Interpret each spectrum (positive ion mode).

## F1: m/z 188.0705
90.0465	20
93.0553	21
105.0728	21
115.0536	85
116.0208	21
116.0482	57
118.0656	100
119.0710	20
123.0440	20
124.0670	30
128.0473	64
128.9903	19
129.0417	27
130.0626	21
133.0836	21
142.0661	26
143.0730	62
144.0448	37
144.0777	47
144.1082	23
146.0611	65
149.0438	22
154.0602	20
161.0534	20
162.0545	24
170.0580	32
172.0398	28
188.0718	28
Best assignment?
Ion formula C11H10NO2+; adduct and structure open. Retention time: 0.8 min.

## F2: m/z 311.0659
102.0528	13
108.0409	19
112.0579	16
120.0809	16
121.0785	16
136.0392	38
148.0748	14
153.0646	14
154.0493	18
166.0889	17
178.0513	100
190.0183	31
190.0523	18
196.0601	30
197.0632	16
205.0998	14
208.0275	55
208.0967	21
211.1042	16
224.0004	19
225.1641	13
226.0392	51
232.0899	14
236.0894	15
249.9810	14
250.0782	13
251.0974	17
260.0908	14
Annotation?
Best ion formula, uncertain: C16H11N2O5+. This ion alone may not settle the call. Retention time: 1.4 min.

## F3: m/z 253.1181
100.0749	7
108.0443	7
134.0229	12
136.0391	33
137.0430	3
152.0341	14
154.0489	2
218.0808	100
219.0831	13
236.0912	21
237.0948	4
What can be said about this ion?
[M+H]+ of C12H16N2O4; best candidate, uncertain: 5-(5-aminopentanoylamino)-2-hydroxybenzoic acid, NCCCCC(=O)Nc1ccc(O)c(C(=O)O)c1. Likely class: Benzene and substituted derivatives. Retention time: 0.9 min.
Chance of each structure for C12H16N2O4 [M+H]+: 5-(5-aminopentanoylamino)-2-hydroxybenzoic acid, NCCCCC(=O)Nc1ccc(O)c(C(=O)O)c1, p=0.51; 5-(4-aminopentanoylamino)-2-hydroxybenzoic acid, CC(N)CCC(=O)Nc1ccc(O)c(C(=O)O)c1, p=0.04; none of these, p=0.45
Peak assignments: 236.0912 C12H14NO4+; 218.0808 C12H12NO3+; 152.0341 C7H6NO3+; 136.0391 C7H6NO2+; 134.0229 C7H4NO2+; 108.0443 C6H6NO+; 100.0749 C5H10NO+

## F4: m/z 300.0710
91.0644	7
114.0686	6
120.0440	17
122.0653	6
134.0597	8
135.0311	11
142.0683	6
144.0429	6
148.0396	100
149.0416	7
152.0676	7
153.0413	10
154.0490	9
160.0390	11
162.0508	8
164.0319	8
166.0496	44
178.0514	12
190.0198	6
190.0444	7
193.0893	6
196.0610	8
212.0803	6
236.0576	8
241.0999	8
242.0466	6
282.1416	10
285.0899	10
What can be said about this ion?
Best ion formula, uncertain: C12H14NO8+. This scan alone may not settle the call. Retention time: 1.4 min.
Chance of each structure for C12H13NO8 [M+H]+: 2-(4,5-dimethoxy-2-nitrophenyl)butanedioic acid, COc1cc(C(CC(=O)O)C(=O)O)c([N+](=O)[O-])cc1OC, p=0.24; COc1cc(COCC(=O)C(=O)O)c([N+](=O)[O-])cc1OC (in silico), p=0.03; none of these, p=0.73
Peak assignments: 236.0576 C11H10NO5+; 196.0610 C9H10NO4+; 178.0514 C9H8NO3+; 166.0496 C8H8NO3+; 160.0390 C9H6NO2+; 154.0490 C7H8NO3+; 148.0396 C8H6NO2+; 144.0429 C9H6NO+; 134.0597 C8H8NO+; 120.0440 C7H6NO+

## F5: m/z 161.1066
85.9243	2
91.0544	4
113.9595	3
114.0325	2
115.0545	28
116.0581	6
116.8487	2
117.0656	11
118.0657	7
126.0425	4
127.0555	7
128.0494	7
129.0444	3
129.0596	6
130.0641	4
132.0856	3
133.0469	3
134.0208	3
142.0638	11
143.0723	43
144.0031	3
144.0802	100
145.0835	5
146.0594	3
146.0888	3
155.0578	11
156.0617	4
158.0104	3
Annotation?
[M+H]+ of C10H12N2; best candidate, uncertain: Tryptamine, NCCc1c[nH]c2ccccc12. This scan alone may not settle the call. Retention time: 1.4 min.
Chance of each structure for C10H12N2 [M+H]+: Tryptamine, NCCc1c[nH]c2ccccc12, p=0.69; none of these, p=0.31
Peak assignments: 144.0802 C10H10N+; 130.0641 C9H8N+; 118.0657 C8H8N+; 115.0545 C9H7+

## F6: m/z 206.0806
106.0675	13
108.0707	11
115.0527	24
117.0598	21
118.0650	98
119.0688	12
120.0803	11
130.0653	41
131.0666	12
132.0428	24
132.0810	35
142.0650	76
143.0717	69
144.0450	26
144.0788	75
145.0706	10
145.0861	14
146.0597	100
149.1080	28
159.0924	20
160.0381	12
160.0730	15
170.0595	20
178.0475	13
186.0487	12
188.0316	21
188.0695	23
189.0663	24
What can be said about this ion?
[M+H]+ of C11H11NO3; best candidate, uncertain: Indolelactic acid, O=C(O)C(O)Cc1c[nH]c2ccccc12. Retention time: 1.3 min.
Chance of each structure for C11H11NO3 [M+H]+: Indolelactic acid, O=C(O)C(O)Cc1c[nH]c2ccccc12, p=0.57; none of these, p=0.43
Peak assignments: 188.0695 C11H10NO2+; 170.0595 C11H8NO+; 160.0381 C9H6NO2+; 146.0597 C9H8NO+; 144.0450 C9H6NO+; 142.0650 C10H8N+; 132.0810 C9H10N+; 132.0428 C8H6NO+; 130.0653 C9H8N+; 120.0803 C8H10N+; 118.0650 C8H8N+; 115.0527 C9H7+

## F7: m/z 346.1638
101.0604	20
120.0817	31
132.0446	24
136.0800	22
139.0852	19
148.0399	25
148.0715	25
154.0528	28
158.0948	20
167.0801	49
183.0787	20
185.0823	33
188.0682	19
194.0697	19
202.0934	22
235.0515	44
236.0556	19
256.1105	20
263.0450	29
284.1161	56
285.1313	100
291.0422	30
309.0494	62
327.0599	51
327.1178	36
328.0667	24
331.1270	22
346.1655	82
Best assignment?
Best ion formula, uncertain: C19H24NO5+. This scan alone may not settle the call. Much of the strong signal is not assigned to this ion. Retention time: 1.2 min.

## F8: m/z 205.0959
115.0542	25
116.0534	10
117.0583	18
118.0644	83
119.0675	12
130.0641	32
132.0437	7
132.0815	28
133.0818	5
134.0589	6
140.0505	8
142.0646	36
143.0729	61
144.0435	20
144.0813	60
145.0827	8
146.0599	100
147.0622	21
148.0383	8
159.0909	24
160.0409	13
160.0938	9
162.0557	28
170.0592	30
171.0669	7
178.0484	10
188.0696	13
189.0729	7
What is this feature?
[M+H]+ of C11H12N2O2, probably Tryptophan, NC(Cc1c[nH]c2ccccc12)C(=O)O. Likely class: Indoles and derivatives. Retention time: 1.0 min.
Chance of each structure for C11H12N2O2 [M+H]+: Tryptophan, NC(Cc1c[nH]c2ccccc12)C(=O)O, p=0.70; none of these, p=0.30
Peak assignments: 188.0696 C11H10NO2+; 170.0592 C11H8NO+; 162.0557 C9H8NO2+; 160.0409 C9H6NO2+; 159.0909 C10H11N2+ tryptophan immonium; 148.0383 C8H6NO2+; 146.0599 C9H8NO+; 144.0813 C10H10N+; 144.0435 C9H6NO+; 142.0646 C10H8N+; 140.0505 C10H6N+; 134.0589 C8H8NO+; 132.0815 C9H10N+; 132.0437 C8H6NO+; 130.0641 C9H8N+ indolylmethyl (quinolinium); 118.0644 C8H8N+; 115.0542 C9H7+

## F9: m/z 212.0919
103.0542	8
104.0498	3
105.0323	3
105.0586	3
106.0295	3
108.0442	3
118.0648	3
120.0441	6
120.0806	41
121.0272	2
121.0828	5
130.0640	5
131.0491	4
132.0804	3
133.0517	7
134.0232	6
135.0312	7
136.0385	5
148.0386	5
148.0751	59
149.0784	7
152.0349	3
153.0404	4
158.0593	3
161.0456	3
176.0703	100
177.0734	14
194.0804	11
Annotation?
[M+H]+ of C10H13NO4; a weak lead is CC(O)CNc1c(O)cccc1C(=O)O or something close to it. Likely class: Benzene and substituted derivatives. Retention time: 0.6 min.
Chance of each structure for C10H13NO4 [M+H]+: CC(O)CNc1cc(C(=O)O)ccc1O, p=0.17; CC(O)CNc1c(O)cccc1C(=O)O, p=0.10; CC(O)CNc1ccc(O)c(C(=O)O)c1 (in silico), p=0.07; none of these, p=0.66
Peak assignments: 194.0804 C10H12NO3+; 176.0703 C10H10NO2+; 148.0751 C9H10NO+; 148.0386 C8H6NO2+; 136.0385 C7H6NO2+; 134.0232 C7H4NO2+; 130.0640 C9H8N+; 120.0806 C8H10N+; 120.0441 C7H6NO+; 103.0542 C8H7+

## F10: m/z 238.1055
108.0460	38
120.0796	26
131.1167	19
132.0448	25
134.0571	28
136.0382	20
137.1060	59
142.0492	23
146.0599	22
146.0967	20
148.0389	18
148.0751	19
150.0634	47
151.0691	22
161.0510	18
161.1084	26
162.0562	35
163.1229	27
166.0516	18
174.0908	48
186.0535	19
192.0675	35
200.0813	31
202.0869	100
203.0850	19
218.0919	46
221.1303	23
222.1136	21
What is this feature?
Best ion formula, uncertain: C12H16NO4+. This scan alone may not settle the call. Retention time: 1.1 min.
Peak assignments: 202.0869 C12H12NO2+; 192.0675 C10H10NO3+; 186.0535 C11H8NO2+; 174.0908 C11H12NO+; 166.0516 C8H8NO3+; 162.0562 C9H8NO2+; 148.0751 C9H10NO+; 148.0389 C8H6NO2+; 146.0967 C10H12N+; 146.0599 C9H8NO+; 142.0492 C6H8NO3+; 136.0382 C7H6NO2+; 132.0448 C8H6NO+; 120.0796 C8H10N+; 108.0460 C6H6NO+

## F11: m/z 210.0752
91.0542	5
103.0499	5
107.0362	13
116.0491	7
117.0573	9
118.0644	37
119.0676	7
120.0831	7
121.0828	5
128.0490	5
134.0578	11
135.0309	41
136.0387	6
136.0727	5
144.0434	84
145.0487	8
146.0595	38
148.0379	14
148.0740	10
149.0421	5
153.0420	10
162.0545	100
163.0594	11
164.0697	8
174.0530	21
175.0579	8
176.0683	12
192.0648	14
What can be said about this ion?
Ion C10H12NO4+, likely [M+H]+ of C10H11NO4; structure open. Retention time: 1.0 min.
Peak assignments: 192.0648 C10H10NO3+; 174.0530 C10H8NO2+; 164.0697 C9H10NO2+; 162.0545 C9H8NO2+; 148.0740 C9H10NO+; 148.0379 C8H6NO2+; 146.0595 C9H8NO+; 144.0434 C9H6NO+; 136.0387 C7H6NO2+; 128.0490 C9H6N+; 118.0644 C8H8N+; 116.0491 C8H6N+; 91.0542 C7H7+

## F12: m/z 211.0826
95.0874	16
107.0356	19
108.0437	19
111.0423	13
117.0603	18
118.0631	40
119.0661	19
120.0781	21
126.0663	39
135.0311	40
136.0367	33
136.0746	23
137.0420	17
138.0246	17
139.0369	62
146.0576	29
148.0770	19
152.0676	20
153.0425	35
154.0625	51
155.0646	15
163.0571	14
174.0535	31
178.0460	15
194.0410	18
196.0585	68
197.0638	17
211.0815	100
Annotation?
[M+H]+ of C8H10N4O3; best candidate, uncertain: 1,3,7-trimethyluric acid, Cn1c(=O)c2c(nc(O)n2C)n(C)c1=O. Retention time: 1.3 min.
Chance of each structure for C8H10N4O3 [M+H]+: 1,3,7-trimethyluric acid, Cn1c(=O)c2c(nc(O)n2C)n(C)c1=O, p=0.58; 1,3,9-trimethyluric acid, Cn1c(=O)c2[nH]c(=O)n(C)c2n(C)c1=O, p=0.04; none of these, p=0.38
Peak assignments: 211.0815 C8H11N4O3+ (precursor); 146.0576 C4H8N3O3+; 135.0311 C5H3N4O+; 126.0663 C5H8N3O+; 108.0437 C6H6NO+; 107.0356 C4H3N4+

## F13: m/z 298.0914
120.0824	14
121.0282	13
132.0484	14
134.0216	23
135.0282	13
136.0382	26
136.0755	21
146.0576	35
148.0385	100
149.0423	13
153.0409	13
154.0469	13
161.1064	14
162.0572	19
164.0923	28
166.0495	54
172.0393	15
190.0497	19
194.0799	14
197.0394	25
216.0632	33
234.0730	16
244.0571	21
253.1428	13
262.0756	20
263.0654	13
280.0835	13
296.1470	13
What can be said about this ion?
Best ion formula, uncertain: C13H16NO7+. Retention time: 1.1 min.
Peak assignments: 280.0835 C13H14NO6+; 194.0799 C10H12NO3+; 190.0497 C10H8NO3+; 172.0393 C10H6NO2+; 166.0495 C8H8NO3+; 153.0409 C4H9O6+; 148.0385 C8H6NO2+; 136.0755 C8H10NO+; 136.0382 C7H6NO2+; 135.0282 C4H7O5+; 121.0282 C7H5O2+; 120.0824 C8H10N+

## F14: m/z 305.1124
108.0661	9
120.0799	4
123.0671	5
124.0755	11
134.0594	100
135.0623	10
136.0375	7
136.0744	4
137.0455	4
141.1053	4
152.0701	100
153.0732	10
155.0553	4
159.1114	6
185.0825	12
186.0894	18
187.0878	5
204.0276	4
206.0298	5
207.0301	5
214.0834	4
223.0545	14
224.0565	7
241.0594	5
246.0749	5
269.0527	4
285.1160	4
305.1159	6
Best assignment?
Ion C15H17N2O5+, likely [M+H]+ of C15H16N2O5; structure open. Likely class: Pyridines and derivatives. Retention time: 0.8 min.
Peak assignments: 305.1159 C15H17N2O5+ (precursor); 246.0749 C13H12NO4+; 241.0594 C13H9N2O3+; 207.0301 C10H7O5+; 187.0878 C11H11N2O+; 186.0894 C12H12NO+; 185.0825 C9H13O4+; 152.0701 C8H10NO2+; 136.0744 C8H10NO+; 136.0375 C7H6NO2+; 134.0594 C8H8NO+; 124.0755 C7H10NO+; 108.0661 C3H10NO3+

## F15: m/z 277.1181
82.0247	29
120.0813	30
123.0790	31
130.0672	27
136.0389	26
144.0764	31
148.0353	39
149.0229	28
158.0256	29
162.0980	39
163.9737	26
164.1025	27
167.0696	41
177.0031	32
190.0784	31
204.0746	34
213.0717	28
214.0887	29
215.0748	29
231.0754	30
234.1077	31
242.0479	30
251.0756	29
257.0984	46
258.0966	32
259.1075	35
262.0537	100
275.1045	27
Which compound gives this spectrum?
Best ion formula, uncertain: C14H17N2O4+. This scan alone may not settle the call. Much of the strong signal is not assigned to this ion. Retention time: 1.2 min.

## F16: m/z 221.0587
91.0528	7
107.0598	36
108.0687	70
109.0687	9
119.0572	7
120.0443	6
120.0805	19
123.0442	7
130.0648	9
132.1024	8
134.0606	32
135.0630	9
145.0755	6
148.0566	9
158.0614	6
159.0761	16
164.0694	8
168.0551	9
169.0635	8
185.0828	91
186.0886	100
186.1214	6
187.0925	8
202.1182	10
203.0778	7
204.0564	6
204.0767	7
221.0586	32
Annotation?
Ion C10H10ClN4+, likely [M+H]+ of C10H9ClN4; structure open. Retention time: 0.8 min.
Chance of each structure for C10H9ClN4 [M+H]+: 4-N-(6-chloropyridazin-3-yl)benzene-1,4-diamine, Nc1ccc(Nc2ccc(Cl)nn2)cc1, p=0.22; none of these, p=0.78
Peak assignments: 221.0586 C10H10ClN4+ (precursor); 185.0828 C10H9N4+; 145.0755 C9H9N2+; 130.0648 C9H8N+; 120.0805 C8H10N+; 107.0598 C6H7N2+; 91.0528 C7H7+

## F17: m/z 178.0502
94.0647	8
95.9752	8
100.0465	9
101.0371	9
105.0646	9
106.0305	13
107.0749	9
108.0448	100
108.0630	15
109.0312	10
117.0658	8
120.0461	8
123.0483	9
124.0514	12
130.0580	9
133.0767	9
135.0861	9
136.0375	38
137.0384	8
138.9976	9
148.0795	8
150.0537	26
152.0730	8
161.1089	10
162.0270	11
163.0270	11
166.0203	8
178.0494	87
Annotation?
Best ion formula, uncertain: C9H8NO3+. Retention time: 1.4 min.
Chance of each structure for C9H9NO4 [M+H-H2O]+: N-Acetyl Mesalazine, CC(=O)Nc1ccc(O)c(C(=O)O)c1, p=0.21; none of these, p=0.79
Peak assignments: 178.0494 C9H8NO3+ (precursor); 150.0537 C8H8NO2+; 136.0375 C7H6NO2+; 120.0461 C7H6NO+; 108.0448 C6H6NO+; 106.0305 C6H4NO+; 101.0371 C8H5+; 94.0647 C6H8N+

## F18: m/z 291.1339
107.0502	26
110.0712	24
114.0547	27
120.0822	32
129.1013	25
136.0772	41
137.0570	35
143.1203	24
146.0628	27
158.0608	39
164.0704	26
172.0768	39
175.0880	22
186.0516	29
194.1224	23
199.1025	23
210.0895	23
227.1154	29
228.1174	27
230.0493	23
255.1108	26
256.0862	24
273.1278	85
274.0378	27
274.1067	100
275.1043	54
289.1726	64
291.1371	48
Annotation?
Best ion formula, uncertain: C15H19N2O4+. This scan alone may not settle the call. Retention time: 1.0 min.
Peak assignments: 291.1371 C15H19N2O4+ (precursor); 275.1043 C14H15N2O4+; 274.1067 C15H16NO4+; 255.1108 C15H15N2O2+; 210.0895 C14H12NO+; 175.0880 C10H11N2O+; 172.0768 C11H10NO+; 164.0704 C9H10NO2+; 158.0608 C10H8NO+; 137.0570 C3H9N2O4+; 136.0772 C8H10NO+; 129.1013 C6H13N2O+; 120.0822 C8H10N+; 114.0547 C5H8NO2+; 107.0502 C7H7O+

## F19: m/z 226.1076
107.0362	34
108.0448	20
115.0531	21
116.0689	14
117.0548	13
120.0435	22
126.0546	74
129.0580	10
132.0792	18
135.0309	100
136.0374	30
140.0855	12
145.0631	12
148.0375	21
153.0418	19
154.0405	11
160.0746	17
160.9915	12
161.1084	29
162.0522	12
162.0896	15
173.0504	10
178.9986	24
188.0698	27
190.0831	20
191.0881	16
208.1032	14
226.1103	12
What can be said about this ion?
Best ion formula, uncertain: C11H16NO4+. This scan alone may not settle the call. Retention time: 1.1 min.
Peak assignments: 162.0896 C10H12NO+; 160.0746 C10H10NO+; 148.0375 C8H6NO2+; 145.0631 C10H9O+; 136.0374 C7H6NO2+; 132.0792 C9H10N+; 126.0546 C6H8NO2+; 120.0435 C7H6NO+; 117.0548 C5H9O3+; 116.0689 C5H10NO2+; 115.0531 C9H7+; 108.0448 C6H6NO+

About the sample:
Source: Homo sapiens
MS platform: maXis
Study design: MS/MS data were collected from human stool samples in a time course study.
Material: stool
Method: maXis instrument, MS/MS
Project: Human Stool Study from Human Stool
